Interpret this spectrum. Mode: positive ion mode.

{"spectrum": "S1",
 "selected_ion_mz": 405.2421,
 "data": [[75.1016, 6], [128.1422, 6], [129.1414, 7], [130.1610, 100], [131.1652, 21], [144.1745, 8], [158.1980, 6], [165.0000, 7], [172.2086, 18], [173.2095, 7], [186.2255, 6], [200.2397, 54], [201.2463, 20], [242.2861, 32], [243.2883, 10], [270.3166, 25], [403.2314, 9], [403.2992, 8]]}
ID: By mass alone: 144.1745 C9H22N+, 130.1610 C8H20N+, 128.1422 C8H18N+. RT = 724 s

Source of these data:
Acquired on: maXis
Run type: blank
Study: Cave Bacteria Metabolic Profiling
Keywords: Cave Bacteria
Accession: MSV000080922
